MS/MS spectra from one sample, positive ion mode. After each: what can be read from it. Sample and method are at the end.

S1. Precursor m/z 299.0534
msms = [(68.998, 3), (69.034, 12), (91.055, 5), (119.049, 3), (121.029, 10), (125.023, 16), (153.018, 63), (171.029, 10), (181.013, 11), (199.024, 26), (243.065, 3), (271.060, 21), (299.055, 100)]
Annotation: C16H11O6+; most likely C16H10O6 as [M+H]+. No structure assigned. Energy setting: 27.5.
Peaks: 68.998: C3HO2+; 69.034: C4H5O+; 119.049: C8H7O+; 121.029: C7H5O2+; 125.023: C6H5O3+; 153.018: C7H5O4+; 181.013: C8H5O5+; 199.024: C8H7O6+; 243.065: C14H11O4+ loss of C2O2; 271.060: C15H11O5+ loss of CO; 299.055: precursor

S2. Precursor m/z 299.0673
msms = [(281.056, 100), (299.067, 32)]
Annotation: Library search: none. Formula candidates: C15H11N2O5+ (score 0.22, explains 69%). Neutral losses: H2O to 281.056. Energy setting: 27.5.

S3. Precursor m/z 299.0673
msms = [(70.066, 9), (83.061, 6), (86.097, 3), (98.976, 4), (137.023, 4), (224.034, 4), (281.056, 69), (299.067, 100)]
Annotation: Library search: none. No confident formula. Neutral losses: H2O to 281.056. By mass alone: 83.061 C4H7N2+, 70.066 C4H8N+. Energy setting: 27.5.

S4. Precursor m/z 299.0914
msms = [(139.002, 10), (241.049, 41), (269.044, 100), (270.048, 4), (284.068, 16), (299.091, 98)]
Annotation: [M+H]+ of C17H14O5; a weak lead is 7-Hydroxy-5,8-Dimethoxyflavone, COc1c(O)cc(OC)c2c(=O)cc(-c3ccccc3)oc12 or something close to it. Class: Flavonoids. Energy setting: 27.5.
Peaks: 241.049: C14H9O4+ loss of C3H6O; 269.044: C15H9O5+ loss of C2H6; 284.068: C16H12O5+•; 299.091: precursor
Structure candidates for C17H14O5 [M+H]+, most likely first: 7-Hydroxy-5,8-Dimethoxyflavone, COc1c(O)cc(OC)c2c(=O)cc(-c3ccccc3)oc12 0.10; not listed 0.90

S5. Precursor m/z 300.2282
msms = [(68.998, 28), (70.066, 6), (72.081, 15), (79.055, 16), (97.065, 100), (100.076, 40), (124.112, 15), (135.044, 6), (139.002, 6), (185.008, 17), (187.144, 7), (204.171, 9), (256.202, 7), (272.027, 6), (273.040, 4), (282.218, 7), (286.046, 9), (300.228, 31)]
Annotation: Tentative composition C15H30N3O3+. Energy setting: 27.5.
Peaks: 68.998: C3HO2+; 70.066: C4H8N+; 72.081: C4H10N+; 79.055: C6H7+; 97.065: C6H9O+; 100.076: C5H10NO+; 124.112: C8H14N+; 135.044: C8H7O2+; 187.144: C9H19N2O2+; 204.171: C9H22N3O2+ loss of C6H8O; 256.202: C13H26N3O2+ loss of C2H4O; 282.218: C15H28N3O2+ loss of H2O; 300.228: precursor

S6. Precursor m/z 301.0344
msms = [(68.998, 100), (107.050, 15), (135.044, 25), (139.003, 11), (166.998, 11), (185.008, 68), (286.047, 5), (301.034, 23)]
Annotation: C15H9O7+; most likely C15H8O7 as [M+H]+. No structure assigned. Energy setting: 27.5.
Peaks: 68.998: C3HO2+; 185.008: C7H5O6+; 301.034: precursor

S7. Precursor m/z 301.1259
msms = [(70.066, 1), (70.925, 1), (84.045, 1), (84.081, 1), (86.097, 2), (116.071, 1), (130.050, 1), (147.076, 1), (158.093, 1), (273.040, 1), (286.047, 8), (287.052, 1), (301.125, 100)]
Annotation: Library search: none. No confident formula. By mass alone: 158.093 C6H12N3O2+, 147.076 C5H11N2O3+, 130.050 C5H8NO3+, 116.071 C5H10NO2+, 84.081 C5H10N+, 84.045 C4H6NO+. Commonly read as 84.081 (lysine or pipecolate immonium), though other structures fit. Energy setting: 27.5.

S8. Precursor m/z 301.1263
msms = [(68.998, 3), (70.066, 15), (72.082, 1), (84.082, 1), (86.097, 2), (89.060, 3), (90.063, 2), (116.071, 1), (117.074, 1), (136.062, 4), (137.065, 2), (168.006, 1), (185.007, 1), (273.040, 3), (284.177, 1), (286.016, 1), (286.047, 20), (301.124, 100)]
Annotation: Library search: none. No confident formula. By mass alone: 136.062 C5H6N5+, 116.071 C5H10NO2+, 89.060 C4H9O2+, 86.097 C5H12N+. Commonly read as 136.062 (protonated adenine), though other structures fit. Energy setting: 27.5.

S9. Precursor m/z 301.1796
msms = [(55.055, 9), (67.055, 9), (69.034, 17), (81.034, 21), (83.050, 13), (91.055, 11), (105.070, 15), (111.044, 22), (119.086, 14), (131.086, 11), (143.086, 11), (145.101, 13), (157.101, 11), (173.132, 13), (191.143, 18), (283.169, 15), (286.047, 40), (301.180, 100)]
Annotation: The ion is C19H25O3+. Energy setting: 27.5.
Peaks: 55.055: C4H7+; 67.055: C5H7+; 69.034: C4H5O+; 81.034: C5H5O+; 83.050: C5H7O+; 91.055: C7H7+; 105.070: C8H9+; 111.044: C6H7O2+; 119.086: C9H11+; 131.086: C10H11+; 143.086: C11H11+; 145.101: C11H13+; 157.101: C12H13+; 173.132: C13H17+; 191.143: C13H19O+; 283.169: C19H23O2+ loss of H2O; 301.180: precursor

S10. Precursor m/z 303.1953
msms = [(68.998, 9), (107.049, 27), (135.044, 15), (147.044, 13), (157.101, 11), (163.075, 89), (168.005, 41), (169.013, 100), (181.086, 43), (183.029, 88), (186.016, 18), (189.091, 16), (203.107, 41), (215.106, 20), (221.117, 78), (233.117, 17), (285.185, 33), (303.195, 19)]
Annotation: C19H27O3+; most likely C19H26O3 as [M+H]+. No structure assigned. Energy setting: 27.5.
Peaks: 68.998: C3HO2+; 107.049: C7H7O+; 135.044: C8H7O2+; 147.044: C9H7O2+; 157.101: C12H13+; 163.075: C10H11O2+; 181.086: C10H13O3+; 189.091: C12H13O2+; 203.107: C13H15O2+; 215.106: C14H15O2+ loss of C5H12O; 221.117: C13H17O3+ loss of C6H10; 233.117: C14H17O3+ loss of C5H10; 285.185: C19H25O2+ loss of H2O; 303.195: precursor
Structure candidates for C19H26O3 [M+H]+, most likely first: 4-methoxy-17beta-estradiol, COc1c(O)ccc2c1CCC1C2CCC2(C)C(O)CCC12 0.16; 2-methoxy-17beta-estradiol, COc1cc2c(cc1O)CCC1C2CCC2(C)C(O)CCC12 0.12; CC(=O)c1ccc2c(c1O)CCC1C(C)(CO)CCCC21C 0.05; COc1c(O)c(C(C)=O)cc2c1C1(C)CCCC(C)(C)C1C2 0.05; not listed 0.62

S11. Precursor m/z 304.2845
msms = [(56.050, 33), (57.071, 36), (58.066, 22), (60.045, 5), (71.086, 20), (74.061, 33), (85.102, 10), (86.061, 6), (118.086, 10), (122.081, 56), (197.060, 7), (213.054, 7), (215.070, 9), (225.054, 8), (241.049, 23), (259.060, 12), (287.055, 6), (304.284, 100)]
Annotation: C17H38NO3+; most likely C17H37NO3 as [M+H]+. No structure assigned. Energy setting: 27.5.
Peaks: 56.050: C3H6N+; 57.071: C4H9+; 58.066: C3H8N+; 60.045: C2H6NO+; 71.086: C5H11+; 74.061: C3H8NO+; 85.102: C6H13+; 86.061: C4H8NO+; 118.086: C5H12NO2+; 122.081: C4H12NO3+; 304.284: precursor
Structure candidates for C17H37NO3 [M+H]+, most likely first: N,N-bis(2-hydroxyethyl)tridecan-1-amine oxide, CCCCCCCCCCCCC[N+]([O-])(CCO)CCO 0.51; CCCCCCCCCCCC(C)[N+]([O-])(CCO)CCO (in silico) 0.03; not listed 0.46

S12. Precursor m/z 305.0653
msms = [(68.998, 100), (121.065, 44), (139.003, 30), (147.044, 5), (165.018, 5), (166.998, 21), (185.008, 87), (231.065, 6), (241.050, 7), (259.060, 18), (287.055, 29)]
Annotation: [M+H]+ of C15H12O7; a weak lead is O=C1CC(c2ccc(O)cc2)Oc2c(O)c(O)c(O)c(O)c21 or something close to it. Energy setting: 27.5.
Peaks: 68.998: C3HO2+; 121.065: C8H9O+; 147.044: C9H7O2+; 165.018: C8H5O4+; 185.008: C7H5O6+; 231.065: C13H11O4+ loss of C2H2O3; 241.050: C14H9O4+ loss of CH2O2 + H2O; 259.060: C14H11O5+ loss of CH2O2; 287.055: C15H11O6+ loss of H2O
Structure candidates for C15H12O7 [M+H]+, most likely first: O=C1CC(c2ccc(O)cc2)Oc2c(O)c(O)c(O)c(O)c21 0.27; O=C(C=Cc1ccc(O)cc1)c1c(O)c(O)c(O)c(O)c1O 0.05; not listed 0.68

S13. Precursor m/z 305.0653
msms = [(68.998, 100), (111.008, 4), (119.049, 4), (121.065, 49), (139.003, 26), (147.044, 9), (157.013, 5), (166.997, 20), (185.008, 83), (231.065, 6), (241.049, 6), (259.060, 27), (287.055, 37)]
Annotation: [M+H]+ of C15H12O7; a weak lead is O=C1CC(c2ccc(O)cc2)Oc2c(O)c(O)c(O)c(O)c21 or something close to it. Energy setting: 27.5.
Peaks: 68.998: C3HO2+; 111.008: C5H3O3+; 119.049: C8H7O+; 121.065: C8H9O+; 147.044: C9H7O2+; 157.013: C6H5O5+; 185.008: C7H5O6+; 231.065: C13H11O4+ loss of C2H2O3; 241.049: C14H9O4+ loss of CH2O2 + H2O; 259.060: C14H11O5+ loss of CH2O2; 287.055: C15H11O6+ loss of H2O
Structure candidates for C15H12O7 [M+H]+, most likely first: O=C1CC(c2ccc(O)cc2)Oc2c(O)c(O)c(O)c(O)c21 0.27; O=C(C=Cc1ccc(O)cc1)c1c(O)c(O)c(O)c(O)c1O 0.05; not listed 0.68

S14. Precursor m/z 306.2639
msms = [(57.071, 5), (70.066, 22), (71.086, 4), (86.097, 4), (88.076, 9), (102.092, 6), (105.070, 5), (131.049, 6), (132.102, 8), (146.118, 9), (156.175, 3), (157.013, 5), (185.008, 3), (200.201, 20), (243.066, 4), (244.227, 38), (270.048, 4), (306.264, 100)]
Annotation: Tentatively 2-[2-[2-(2-hydroxyethoxy)ethyl-octylamino]ethoxy]ethanol, CCCCCCCCN(CCOCCO)CCOCCO (C16H35NO4, [M+H]+). Energy setting: 27.5.
Peaks: 57.071: C4H9+; 70.066: C4H8N+; 71.086: C5H11+; 86.097: C5H12N+; 88.076: C4H10NO+; 102.092: C5H12NO+; 105.070: C8H9+; 132.102: C6H14NO2+; 146.118: C7H16NO2+; 156.175: C10H22N+; 200.201: C12H26NO+; 244.227: C14H30NO2+ loss of C2H6O2; 306.264: precursor
Structure candidates for C16H35NO4 [M+H]+, most likely first: 2-[2-[2-(2-hydroxyethoxy)ethyl-octylamino]ethoxy]ethanol, CCCCCCCCN(CCOCCO)CCOCCO 0.57; not listed 0.43

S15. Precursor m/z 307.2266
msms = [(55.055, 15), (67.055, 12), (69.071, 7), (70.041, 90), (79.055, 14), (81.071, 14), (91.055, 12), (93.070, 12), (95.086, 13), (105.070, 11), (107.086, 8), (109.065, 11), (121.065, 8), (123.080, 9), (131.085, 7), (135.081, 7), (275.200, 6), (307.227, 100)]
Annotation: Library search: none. No confident formula. By mass alone: 135.081 C9H11O+, 131.085 C10H11+, 123.080 C8H11O+, 121.065 C8H9O+, 109.065 C7H9O+, 107.086 C8H11+, 105.070 C8H9+, 95.086 C7H11+, 93.070 C7H9+, 91.055 C7H7+, 79.055 C6H7+. Energy setting: 27.5.

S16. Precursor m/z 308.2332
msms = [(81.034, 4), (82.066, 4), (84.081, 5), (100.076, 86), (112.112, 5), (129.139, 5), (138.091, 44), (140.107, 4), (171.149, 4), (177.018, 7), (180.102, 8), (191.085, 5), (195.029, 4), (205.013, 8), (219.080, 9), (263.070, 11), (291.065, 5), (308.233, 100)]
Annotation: Tentative composition C17H30N3O2+. Energy setting: 27.5.
Peaks: 81.034: C5H5O+; 82.066: C5H8N+; 84.081: C5H10N+; 100.076: C5H10NO+; 112.112: C7H14N+; 129.139: C7H17N2+; 138.091: C8H12NO+; 140.107: C8H14NO+; 171.149: C9H19N2O+; 180.102: C10H14NO2+; 308.233: precursor

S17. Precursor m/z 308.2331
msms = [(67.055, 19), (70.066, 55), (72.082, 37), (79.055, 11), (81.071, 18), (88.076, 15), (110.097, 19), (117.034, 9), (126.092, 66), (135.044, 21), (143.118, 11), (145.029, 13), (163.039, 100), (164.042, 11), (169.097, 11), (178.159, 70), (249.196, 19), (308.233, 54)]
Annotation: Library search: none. No confident formula. By mass alone: 169.097 C8H13N2O2+, 143.118 C7H15N2O+, 126.092 C7H12NO+, 110.097 C7H12N+, 88.076 C4H10NO+, 81.071 C6H9+. Energy setting: 27.5.

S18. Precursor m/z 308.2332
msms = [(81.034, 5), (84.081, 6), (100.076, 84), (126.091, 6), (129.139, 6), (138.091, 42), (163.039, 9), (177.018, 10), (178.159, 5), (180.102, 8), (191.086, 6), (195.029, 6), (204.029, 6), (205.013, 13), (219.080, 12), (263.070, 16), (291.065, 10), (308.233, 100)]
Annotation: Tentative composition C17H30N3O2+. Energy setting: 27.5.
Peaks: 81.034: C5H5O+; 84.081: C5H10N+; 100.076: C5H10NO+; 126.091: C7H12NO+; 129.139: C7H17N2+; 138.091: C8H12NO+; 178.159: C12H20N+; 180.102: C10H14NO2+; 308.233: precursor

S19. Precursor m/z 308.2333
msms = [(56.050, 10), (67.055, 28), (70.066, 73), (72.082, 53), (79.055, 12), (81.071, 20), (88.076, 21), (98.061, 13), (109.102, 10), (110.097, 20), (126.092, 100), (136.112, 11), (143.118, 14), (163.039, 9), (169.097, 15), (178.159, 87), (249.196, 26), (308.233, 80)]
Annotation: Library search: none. No confident formula. By mass alone: 169.097 C8H13N2O2+, 143.118 C7H15N2O+, 136.112 C9H14N+, 126.092 C7H12NO+, 110.097 C7H12N+, 109.102 C8H13+, 98.061 C5H8NO+, 88.076 C4H10NO+, 79.055 C6H7+. Energy setting: 27.5.

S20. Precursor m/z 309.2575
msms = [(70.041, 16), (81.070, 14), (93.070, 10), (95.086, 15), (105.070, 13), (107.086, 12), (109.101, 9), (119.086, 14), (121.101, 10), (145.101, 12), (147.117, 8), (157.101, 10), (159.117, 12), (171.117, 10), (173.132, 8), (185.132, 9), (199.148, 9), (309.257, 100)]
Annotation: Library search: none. No confident formula. By mass alone: 173.132 C13H17+, 171.117 C13H15+, 159.117 C12H15+, 157.101 C12H13+, 147.117 C11H15+, 145.101 C11H13+, 121.101 C9H13+, 119.086 C9H11+, 109.101 C8H13+, 107.086 C8H11+, 105.070 C8H9+, 95.086 C7H11+, 93.070 C7H9+, 81.070 C6H9+. Energy setting: 27.5.

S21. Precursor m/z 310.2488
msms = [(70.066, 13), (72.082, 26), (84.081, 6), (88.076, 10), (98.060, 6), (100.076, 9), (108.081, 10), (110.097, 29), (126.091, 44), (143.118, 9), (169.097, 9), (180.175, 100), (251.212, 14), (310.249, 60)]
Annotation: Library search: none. Formula candidates: C17H32N3O2+ (score 0.47, explains 73%). By mass alone: 169.097 C8H13N2O2+, 143.118 C7H15N2O+, 126.091 C7H12NO+, 110.097 C7H12N+, 108.081 C7H10N+, 100.076 C5H10NO+, 98.060 C5H8NO+, 88.076 C4H10NO+, 84.081 C5H10N+. Energy setting: 27.5.

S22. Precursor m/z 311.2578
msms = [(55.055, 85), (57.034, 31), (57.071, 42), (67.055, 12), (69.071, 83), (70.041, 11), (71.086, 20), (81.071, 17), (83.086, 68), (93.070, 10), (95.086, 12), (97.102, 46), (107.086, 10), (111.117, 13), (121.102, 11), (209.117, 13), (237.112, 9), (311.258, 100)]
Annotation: Tentatively the lipid MG 16:1 (C19H36O4, [M+H-H2O]+). Energy setting: 27.5.
Peaks: 55.055: C4H7+; 57.034: C3H5O+; 57.071: C4H9+; 67.055: C5H7+; 69.071: C5H9+; 71.086: C5H11+; 81.071: C6H9+; 83.086: C6H11+; 93.070: C7H9+; 95.086: C7H11+; 97.102: C7H13+; 107.086: C8H11+; 111.117: C8H15+; 121.102: C9H13+; 311.258: precursor

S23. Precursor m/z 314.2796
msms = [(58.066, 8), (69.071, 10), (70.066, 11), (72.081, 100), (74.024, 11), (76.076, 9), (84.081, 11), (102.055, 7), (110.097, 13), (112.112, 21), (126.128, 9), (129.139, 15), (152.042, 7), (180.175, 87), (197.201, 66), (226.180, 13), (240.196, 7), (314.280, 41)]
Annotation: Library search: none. No confident formula. By mass alone: 129.139 C7H17N2+, 126.128 C8H16N+, 112.112 C7H14N+, 110.097 C7H12N+, 102.055 C4H8NO2+, 84.081 C5H10N+. Energy setting: 27.5.

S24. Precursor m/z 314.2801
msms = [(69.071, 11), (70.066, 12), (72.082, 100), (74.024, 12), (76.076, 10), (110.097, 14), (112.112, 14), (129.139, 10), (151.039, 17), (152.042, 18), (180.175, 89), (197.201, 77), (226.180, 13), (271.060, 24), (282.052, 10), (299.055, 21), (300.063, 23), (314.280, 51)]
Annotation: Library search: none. No confident formula. By mass alone: 129.139 C7H17N2+, 112.112 C7H14N+, 110.097 C7H12N+. Energy setting: 27.5.

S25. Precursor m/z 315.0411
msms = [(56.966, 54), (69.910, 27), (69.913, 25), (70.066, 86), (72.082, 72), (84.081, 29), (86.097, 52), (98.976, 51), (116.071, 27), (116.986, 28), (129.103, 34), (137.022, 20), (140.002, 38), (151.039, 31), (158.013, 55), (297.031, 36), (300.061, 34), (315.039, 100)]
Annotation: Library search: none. No confident formula. Neutral losses: H2O to 297.031. By mass alone: 151.039 C8H7O3+, 86.097 C5H12N+, 84.081 C5H10N+, 70.066 C4H8N+. Commonly read as 86.097 (leucine or isoleucine immonium), 84.081 (lysine or pipecolate immonium), 70.066 (proline immonium), though other structures fit. Energy setting: 27.5.

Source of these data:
Source given for the study: Scutellaria barbata
Mass spectrometer: Q Exactive
Project: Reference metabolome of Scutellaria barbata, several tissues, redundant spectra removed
